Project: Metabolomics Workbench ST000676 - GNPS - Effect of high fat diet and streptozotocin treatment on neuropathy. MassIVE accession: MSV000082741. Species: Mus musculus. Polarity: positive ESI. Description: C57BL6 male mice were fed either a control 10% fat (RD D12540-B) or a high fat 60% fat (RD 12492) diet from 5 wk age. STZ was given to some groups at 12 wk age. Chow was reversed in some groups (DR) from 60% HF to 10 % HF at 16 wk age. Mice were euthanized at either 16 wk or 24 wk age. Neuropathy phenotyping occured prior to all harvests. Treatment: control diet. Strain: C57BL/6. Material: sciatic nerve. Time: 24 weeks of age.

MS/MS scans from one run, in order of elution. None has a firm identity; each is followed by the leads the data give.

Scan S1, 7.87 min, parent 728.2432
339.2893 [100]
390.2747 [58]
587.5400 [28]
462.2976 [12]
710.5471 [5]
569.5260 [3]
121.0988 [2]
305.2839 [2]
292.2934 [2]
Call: Ranked ion formulas (unconfirmed): C32H42NO18+, score 0.15.

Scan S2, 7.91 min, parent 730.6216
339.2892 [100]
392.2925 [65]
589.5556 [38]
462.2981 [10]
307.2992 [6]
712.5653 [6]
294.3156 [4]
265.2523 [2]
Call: Ranked ion formulas (unconfirmed): C42H84NO8+, score 0.79. Top candidate: [M+H]+ of C42H83NO8. Assuming C42H84NO8+: fragments: 589.5556 C39H73O3+, 392.2925 C27H38NO+, 339.2892 C21H39O3+, 307.2992 C21H39O+, 294.3156 C20H40N+.

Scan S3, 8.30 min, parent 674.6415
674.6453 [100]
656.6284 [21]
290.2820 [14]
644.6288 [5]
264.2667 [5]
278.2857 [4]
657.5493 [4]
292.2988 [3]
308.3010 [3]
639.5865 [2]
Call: Tentative composition C42H85NNaO3+. Another ion of the same compound would help confirm this.
Fragment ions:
- 674.6453 C42H85NNaO3+ (precursor)
- 656.6284 C42H83NNaO2+ loss of H2O
- 644.6288 C41H83NNaO2+ loss of CH2O
- 292.2988 C20H38N+

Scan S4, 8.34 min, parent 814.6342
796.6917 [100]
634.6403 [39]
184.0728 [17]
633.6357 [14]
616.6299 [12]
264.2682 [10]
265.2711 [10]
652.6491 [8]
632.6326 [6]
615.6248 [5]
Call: Tentative composition C46H89NO8P+.

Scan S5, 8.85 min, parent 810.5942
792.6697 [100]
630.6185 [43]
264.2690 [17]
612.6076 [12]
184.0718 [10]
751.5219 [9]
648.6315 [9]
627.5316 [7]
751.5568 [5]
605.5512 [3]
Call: Tentative composition C44H86NNaO8P+.

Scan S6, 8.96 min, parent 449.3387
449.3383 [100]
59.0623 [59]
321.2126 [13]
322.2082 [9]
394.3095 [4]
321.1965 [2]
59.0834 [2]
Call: Tentative composition C31H45O2+. May be an in-source fragment.

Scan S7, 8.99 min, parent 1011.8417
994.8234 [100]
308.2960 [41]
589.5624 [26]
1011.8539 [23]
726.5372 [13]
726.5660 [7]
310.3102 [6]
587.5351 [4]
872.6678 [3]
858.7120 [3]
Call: Ion C59H116N2O8P+, likely [M+NH4]+ of C59H112NO8P; structure open.
Possible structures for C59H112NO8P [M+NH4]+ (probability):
- CCCCCC=CCC=CCCCCCCCC(=O)OC(COCCCCCCCCCCCCCCCCCC)COP(=O)(O)OCCNC(=O)CCCCCCCC=CCCCCCCCC 0.27
- other 0.73
Fragment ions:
- 1011.8539 C59H116N2O8P+ (precursor)
- 994.8234 C59H113NO8P+ loss of NH3
- 726.5372 C41H77NO7P+
- 589.5624 C38H73N2O2+
- 310.3102 C20H40NO+
- 308.2960 C20H38NO+

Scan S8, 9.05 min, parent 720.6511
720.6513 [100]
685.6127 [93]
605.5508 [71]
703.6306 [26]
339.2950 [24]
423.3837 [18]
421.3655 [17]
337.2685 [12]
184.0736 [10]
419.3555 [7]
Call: Tentative composition C45H86NO5+.
Fragment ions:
- 720.6513 C45H86NO5+ (precursor)
- 685.6127 C45H81O4+ loss of H2O + NH3
- 605.5508 C39H73O4+
- 423.3837 C27H51O3+
- 421.3655 C27H49O3+
- 184.0736 C9H12O4+•

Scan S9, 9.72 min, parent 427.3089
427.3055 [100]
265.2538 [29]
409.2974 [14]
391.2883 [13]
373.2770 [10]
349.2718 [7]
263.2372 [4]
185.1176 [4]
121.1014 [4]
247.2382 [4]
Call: Tentative composition C24H43O6+. This scan alone may not settle the call.

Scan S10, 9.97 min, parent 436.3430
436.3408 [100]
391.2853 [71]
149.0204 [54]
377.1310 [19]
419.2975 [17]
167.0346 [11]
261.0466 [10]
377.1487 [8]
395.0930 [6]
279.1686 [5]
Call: The ion is C26H46NO4+. This scan alone may not settle the call.

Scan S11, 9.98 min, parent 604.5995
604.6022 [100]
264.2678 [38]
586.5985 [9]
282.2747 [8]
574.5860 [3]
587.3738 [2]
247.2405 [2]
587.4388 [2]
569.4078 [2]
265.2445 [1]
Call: Ranked ion formulas (unconfirmed): C40H78NO2+, score 0.12.

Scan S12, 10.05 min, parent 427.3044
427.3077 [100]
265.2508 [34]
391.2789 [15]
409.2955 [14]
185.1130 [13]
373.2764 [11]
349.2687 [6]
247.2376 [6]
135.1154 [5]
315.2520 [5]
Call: Precursor loses C6H10O5 to 265.2508.

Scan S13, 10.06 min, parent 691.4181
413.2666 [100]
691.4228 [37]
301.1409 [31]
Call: Tentative composition C40H60NaO8+.

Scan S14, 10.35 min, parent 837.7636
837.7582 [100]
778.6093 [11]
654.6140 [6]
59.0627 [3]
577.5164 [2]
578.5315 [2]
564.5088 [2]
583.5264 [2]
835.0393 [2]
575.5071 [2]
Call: Tentative composition C51H101N2O6+. Another ion of the same compound would help confirm this.

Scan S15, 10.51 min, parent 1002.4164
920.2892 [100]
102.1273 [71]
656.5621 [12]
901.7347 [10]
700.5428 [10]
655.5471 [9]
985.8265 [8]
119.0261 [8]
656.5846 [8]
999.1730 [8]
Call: Small ions: 102.1273 C6H16N+.

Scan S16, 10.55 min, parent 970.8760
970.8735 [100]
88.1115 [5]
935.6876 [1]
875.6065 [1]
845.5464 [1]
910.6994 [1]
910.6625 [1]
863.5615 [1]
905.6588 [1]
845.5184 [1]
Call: Tentative composition C62H116NO6+. This scan alone may not settle the call.

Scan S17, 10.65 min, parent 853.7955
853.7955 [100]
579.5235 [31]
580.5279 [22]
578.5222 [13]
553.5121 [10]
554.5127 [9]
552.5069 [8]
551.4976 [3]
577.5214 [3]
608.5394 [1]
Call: Tentative composition C52H105N2O6+. Another ion of the same compound would help confirm this.
Fragment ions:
- 853.7955 C52H105N2O6+ (precursor)
- 580.5279 C36H70NO4+
- 554.5127 C34H68NO4+

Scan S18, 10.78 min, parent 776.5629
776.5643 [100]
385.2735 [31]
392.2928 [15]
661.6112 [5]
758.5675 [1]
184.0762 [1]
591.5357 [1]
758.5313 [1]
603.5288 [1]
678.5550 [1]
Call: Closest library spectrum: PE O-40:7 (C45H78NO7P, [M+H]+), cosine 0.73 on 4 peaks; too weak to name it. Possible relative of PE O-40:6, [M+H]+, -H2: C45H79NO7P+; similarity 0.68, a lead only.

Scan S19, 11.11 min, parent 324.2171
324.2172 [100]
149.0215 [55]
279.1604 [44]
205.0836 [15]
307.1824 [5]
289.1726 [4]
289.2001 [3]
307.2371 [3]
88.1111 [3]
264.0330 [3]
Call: Tentative composition C18H30NO4+. This spectrum alone may not be enough to confirm it.

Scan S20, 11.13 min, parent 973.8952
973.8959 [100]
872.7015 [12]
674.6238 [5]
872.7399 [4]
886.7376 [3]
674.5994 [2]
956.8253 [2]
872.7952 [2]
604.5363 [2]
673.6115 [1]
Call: Tentative composition C62H118NO6+. The selected precursor is its M+1 isotope peak.

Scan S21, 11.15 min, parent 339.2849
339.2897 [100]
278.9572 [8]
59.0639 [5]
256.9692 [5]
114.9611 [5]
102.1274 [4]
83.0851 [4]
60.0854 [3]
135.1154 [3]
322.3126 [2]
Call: Small ions: 102.1274 C6H16N+, 83.0851 C6H11+.

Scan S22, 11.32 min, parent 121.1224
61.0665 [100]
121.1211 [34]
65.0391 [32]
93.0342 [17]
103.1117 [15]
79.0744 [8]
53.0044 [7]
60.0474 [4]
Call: Tentative composition C6H17O2+.

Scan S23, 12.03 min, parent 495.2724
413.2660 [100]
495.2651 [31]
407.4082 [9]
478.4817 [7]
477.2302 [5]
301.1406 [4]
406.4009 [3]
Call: Ranked ion formulas (unconfirmed): C23H44O9P+, score 0.18.

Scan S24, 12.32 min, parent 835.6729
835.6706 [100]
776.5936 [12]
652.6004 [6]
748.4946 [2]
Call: Probably SM 42:2;O2, C47H93N2O6P, as [M+Na]+. Another ion of the same compound would help confirm this.
Fragment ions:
- 835.6706 C47H93N2NaO6P+ (precursor)
- 776.5936 C44H84NNaO6P+ loss of C3H9N

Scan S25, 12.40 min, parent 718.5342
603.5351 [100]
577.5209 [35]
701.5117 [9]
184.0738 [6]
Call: Ranked ion formulas (unconfirmed): C39H77NO8P+, score 0.44.
